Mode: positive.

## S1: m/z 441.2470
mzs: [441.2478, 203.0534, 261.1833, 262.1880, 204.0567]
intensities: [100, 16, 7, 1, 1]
Losses from the precursor: C6H12O6 to 261.1833. Likely formula C21H38O8 ([M+Na]+, ion C21H38NaO8+). Estimated probability 0.87. RT 12.5 min.
Candidates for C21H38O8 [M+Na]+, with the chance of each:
- CC12CCC(C(C)(C)OC3OC(CO)C(O)C(O)C3O)CC1C(C)(O)C(O)CC2 (0.24)
- CC(C)(O)C1CCC2(C)C(O)CCC(C)(OC3OC(CO)C(O)C(O)C3O)C2C1 (0.05)
- C=CC(C)(O)CCC=C(C)CCC(O)C(C)(C)OC1OC(CO)C(O)C(O)C1O (0.05)
- CC1(O)CCC(O)C2(C)CCC(C(C)(C)OC3OC(CO)C(O)C(O)C3O)CC12 (0.04)
- CC1(O)CC(O)CC2(C)CCC(C(C)(C)OC3OC(CO)C(O)C(O)C3O)CC12 (0.03)
- something else (0.59)

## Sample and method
Sample origin: Cyrtopodium glutiniferum
MS platform: Q Exactive Plus
Preparation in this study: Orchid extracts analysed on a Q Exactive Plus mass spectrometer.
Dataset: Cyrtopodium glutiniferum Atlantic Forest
